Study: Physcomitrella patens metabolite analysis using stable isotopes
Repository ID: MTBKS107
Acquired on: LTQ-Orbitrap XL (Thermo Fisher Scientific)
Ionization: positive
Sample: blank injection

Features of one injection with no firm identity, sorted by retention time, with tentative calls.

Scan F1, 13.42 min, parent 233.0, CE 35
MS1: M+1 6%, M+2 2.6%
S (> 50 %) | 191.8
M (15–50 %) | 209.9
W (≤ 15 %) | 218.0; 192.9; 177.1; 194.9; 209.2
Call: Reads as inorganic or metal-containing ion.

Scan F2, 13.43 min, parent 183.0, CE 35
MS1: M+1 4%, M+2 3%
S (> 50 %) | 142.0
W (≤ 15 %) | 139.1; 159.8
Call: Reads as inorganic or metal-containing ion. This scan alone may not settle the call.

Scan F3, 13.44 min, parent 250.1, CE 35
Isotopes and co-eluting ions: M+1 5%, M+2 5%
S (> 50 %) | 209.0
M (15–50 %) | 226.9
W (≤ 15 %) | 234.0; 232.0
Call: Reads as inorganic or metal-containing ion.

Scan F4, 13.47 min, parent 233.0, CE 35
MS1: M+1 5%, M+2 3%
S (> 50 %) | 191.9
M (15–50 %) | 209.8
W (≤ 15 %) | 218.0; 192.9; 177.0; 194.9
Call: Reads as inorganic or metal-containing ion. This scan alone may not settle the call.

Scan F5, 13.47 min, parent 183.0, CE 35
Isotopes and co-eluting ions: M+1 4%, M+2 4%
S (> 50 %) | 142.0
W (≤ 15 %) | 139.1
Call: Reads as inorganic or metal-containing ion. This scan alone may not settle the call.

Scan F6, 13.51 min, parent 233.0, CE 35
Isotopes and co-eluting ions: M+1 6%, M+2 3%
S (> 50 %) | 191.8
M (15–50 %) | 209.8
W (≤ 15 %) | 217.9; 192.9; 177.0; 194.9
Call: Reads as inorganic or metal-containing ion.

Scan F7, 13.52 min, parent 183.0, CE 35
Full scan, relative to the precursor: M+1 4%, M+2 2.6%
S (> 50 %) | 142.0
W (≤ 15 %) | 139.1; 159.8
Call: Reads as inorganic or metal-containing ion. This scan alone may not settle the call.

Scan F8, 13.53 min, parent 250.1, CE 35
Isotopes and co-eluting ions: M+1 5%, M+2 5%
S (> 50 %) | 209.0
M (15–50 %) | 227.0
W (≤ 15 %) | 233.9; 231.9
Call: Reads as inorganic or metal-containing ion.
